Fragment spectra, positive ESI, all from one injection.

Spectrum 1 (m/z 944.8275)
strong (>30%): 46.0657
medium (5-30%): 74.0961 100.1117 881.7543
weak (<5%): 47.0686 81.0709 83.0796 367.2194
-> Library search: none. No confident formula. Low-mass fragments fit 100.1117 C6H14N+, 74.0961 C4H12N+, 46.0657 C2H8N+.

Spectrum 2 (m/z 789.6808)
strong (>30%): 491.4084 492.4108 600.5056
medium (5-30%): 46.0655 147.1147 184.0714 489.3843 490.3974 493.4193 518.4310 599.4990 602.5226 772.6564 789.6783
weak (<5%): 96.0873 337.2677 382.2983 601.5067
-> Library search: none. No confident formula. Losses from the precursor: NH3 to 772.6564. Low-mass fragments fit 46.0655 C2H8N+.

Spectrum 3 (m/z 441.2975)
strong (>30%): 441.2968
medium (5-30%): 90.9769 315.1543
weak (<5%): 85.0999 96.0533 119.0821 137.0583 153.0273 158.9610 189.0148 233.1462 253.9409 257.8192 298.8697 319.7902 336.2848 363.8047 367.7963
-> Ion formula probably C26H42NaO4+.

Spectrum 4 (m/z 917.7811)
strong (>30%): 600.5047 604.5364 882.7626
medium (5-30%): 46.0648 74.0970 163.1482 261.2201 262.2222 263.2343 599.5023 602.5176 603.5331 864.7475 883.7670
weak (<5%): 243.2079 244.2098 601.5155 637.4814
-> Assigned ions: 599.5023 C39H67O4+, 261.2201 C18H29O+. Ion formula probably C57H105O8+.

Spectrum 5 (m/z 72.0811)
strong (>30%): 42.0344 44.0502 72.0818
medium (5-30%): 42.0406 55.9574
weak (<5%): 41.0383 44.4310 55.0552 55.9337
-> Fragment formulas: 55.0552 C4H7+, 44.0502 C2H6N+, 42.0344 C2H4N+. Ion formula probably C4H10N+.

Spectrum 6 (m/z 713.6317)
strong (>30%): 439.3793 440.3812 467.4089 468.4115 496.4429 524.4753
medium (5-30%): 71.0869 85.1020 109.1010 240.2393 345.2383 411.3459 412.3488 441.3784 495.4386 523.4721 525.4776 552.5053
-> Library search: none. No confident formula. Low-mass fragments fit 109.1010 C8H13+, 85.1020 C6H13+.

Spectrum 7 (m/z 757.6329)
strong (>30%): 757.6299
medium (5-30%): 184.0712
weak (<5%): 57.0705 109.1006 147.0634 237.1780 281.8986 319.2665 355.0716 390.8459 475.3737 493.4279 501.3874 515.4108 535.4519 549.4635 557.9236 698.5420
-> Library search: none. No confident formula. Low-mass fragments fit 109.1006 C8H13+, 57.0705 C4H9+.

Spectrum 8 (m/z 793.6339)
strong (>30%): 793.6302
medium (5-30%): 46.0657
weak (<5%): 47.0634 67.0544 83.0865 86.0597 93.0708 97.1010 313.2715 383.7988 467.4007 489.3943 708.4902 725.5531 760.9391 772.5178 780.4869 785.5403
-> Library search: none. No confident formula. Low-mass fragments fit 97.1010 C7H13+, 93.0708 C7H9+, 86.0597 C4H8NO+, 67.0544 C5H7+, 46.0657 C2H8N+.

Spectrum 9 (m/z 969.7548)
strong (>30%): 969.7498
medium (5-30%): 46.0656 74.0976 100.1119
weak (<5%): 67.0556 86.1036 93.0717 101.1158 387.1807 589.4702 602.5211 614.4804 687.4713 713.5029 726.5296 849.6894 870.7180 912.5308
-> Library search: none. No confident formula. Low-mass fragments fit 100.1119 C6H14N+, 46.0656 C2H8N+.

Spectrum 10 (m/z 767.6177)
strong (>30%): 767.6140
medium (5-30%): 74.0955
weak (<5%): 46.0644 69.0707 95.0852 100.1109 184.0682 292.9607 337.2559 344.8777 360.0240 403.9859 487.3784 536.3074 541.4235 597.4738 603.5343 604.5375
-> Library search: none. No confident formula. Low-mass fragments fit 100.1109 C6H14N+, 95.0852 C7H11+, 74.0955 C4H12N+, 69.0707 C5H9+, 46.0644 C2H8N+.

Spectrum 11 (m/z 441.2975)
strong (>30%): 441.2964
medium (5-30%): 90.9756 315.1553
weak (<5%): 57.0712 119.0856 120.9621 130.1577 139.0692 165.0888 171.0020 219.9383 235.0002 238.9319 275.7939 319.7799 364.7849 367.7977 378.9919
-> Fragment formulas: 315.1553 C17H24NaO4+, 119.0856 C9H11+. Ion formula probably C26H42NaO4+.

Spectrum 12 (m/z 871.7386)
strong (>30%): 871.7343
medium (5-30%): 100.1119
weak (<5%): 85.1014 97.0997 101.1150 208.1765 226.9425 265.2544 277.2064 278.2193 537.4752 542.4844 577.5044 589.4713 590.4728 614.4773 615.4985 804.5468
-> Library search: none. No confident formula. Low-mass fragments fit 100.1119 C6H14N+, 97.0997 C7H13+, 85.1014 C6H13+.

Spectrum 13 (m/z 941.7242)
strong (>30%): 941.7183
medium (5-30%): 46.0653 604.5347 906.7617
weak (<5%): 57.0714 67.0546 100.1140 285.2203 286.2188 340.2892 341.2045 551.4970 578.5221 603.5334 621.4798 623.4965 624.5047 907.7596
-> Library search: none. No confident formula. Low-mass fragments fit 67.0546 C5H7+, 46.0653 C2H8N+.

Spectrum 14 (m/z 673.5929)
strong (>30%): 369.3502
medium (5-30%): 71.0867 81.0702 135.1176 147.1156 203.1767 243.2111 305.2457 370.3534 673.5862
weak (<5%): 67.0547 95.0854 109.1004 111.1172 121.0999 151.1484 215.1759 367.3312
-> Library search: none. No confident formula. Low-mass fragments fit 135.1176 C10H15+, 81.0702 C6H9+.

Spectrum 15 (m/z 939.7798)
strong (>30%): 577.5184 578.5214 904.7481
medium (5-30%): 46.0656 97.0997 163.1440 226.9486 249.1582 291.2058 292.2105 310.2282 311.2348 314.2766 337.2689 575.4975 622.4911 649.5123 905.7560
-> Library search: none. No confident formula. Low-mass fragments fit 97.0997 C7H13+, 46.0656 C2H8N+.

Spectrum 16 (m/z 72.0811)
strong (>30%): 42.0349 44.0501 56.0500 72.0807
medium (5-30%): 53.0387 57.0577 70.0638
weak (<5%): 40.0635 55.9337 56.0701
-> Main product ions: 56.0500 C3H6N+, 44.0501 C2H6N+, 42.0349 C2H4N+. Ion formula probably C4H10N+.

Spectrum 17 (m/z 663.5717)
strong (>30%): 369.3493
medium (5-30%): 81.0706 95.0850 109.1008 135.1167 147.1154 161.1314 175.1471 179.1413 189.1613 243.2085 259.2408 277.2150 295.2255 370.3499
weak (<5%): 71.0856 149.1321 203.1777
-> Fragments: 369.3493 C27H45+, 277.2150 C18H29O2+. Ion C45H75O3+, likely [M+H]+ of C45H74O3; structure open.
Structure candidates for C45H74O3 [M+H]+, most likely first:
- CCCCCc1oc(CCCCCCC(=O)OC2CCC3(C)C(=CCC4C3CCC3(C)C(C(C)CCCC(C)C)CCC43)C2)c(C)c1C: 14%
- something else: 86%

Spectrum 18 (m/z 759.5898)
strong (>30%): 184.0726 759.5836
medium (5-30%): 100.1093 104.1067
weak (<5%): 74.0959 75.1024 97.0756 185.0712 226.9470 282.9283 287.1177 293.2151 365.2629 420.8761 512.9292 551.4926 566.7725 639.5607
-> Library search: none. No confident formula. Low-mass fragments fit 104.1067 C5H14NO+, 97.0756 C5H9N2+, 74.0959 C4H12N+. Commonly read as 104.1067 (choline), though other structures fit.

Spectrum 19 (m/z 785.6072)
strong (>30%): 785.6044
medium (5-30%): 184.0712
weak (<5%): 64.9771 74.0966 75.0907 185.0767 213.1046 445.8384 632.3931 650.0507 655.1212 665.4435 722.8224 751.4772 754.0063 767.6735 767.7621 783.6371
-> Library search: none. No confident formula. Low-mass fragments fit 75.0907 C3H11N2+, 74.0966 C4H12N+.

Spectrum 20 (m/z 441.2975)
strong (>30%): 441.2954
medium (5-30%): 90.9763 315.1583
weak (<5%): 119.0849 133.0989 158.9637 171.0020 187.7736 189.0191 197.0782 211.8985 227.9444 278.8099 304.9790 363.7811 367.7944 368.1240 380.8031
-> Fragments: 315.1583 C17H24NaO4+, 197.0782 C8H14NaO4+, 119.0849 C9H11+. Ion formula probably C26H42NaO4+.

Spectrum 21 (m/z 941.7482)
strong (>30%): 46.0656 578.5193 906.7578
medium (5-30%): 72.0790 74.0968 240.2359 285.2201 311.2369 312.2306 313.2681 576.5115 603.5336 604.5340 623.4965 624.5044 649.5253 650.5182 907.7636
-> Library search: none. No confident formula. Low-mass fragments fit 74.0968 C4H12N+, 46.0656 C2H8N+.

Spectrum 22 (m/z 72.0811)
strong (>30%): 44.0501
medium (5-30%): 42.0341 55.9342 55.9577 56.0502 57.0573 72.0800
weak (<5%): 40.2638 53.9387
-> Main product ions: 44.0501 C2H6N+, 42.0341 C2H4N+. Ion formula probably C4H10N+.

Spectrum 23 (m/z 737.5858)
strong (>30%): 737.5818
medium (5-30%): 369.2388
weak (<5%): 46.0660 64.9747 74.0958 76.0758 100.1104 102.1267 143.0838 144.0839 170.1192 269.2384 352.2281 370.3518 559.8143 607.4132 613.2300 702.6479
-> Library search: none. No confident formula. Low-mass fragments fit 102.1267 C6H16N+, 76.0758 C3H10NO+, 74.0958 C4H12N+, 46.0660 C2H8N+.

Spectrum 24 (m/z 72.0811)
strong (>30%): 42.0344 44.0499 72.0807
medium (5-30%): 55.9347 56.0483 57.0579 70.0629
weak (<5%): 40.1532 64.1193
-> Fragment formulas: 56.0483 C3H6N+, 44.0499 C2H6N+, 42.0344 C2H4N+. Ion formula probably C4H10N+.

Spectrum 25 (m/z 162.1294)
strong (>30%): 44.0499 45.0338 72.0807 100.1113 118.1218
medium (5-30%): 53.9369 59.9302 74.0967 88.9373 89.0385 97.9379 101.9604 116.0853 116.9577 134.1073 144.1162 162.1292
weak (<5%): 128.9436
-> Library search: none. No confident formula. Low-mass fragments fit 100.1113 C6H14N+, 89.0385 C7H5+, 72.0807 C4H10N+, 44.0499 C2H6N+.

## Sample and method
Species: Homo sapiens
Instrument: 6545 Q-TOF LC/MS
Dataset: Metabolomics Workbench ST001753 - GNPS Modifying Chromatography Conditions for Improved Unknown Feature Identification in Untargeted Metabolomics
Tags: GNPS
Repository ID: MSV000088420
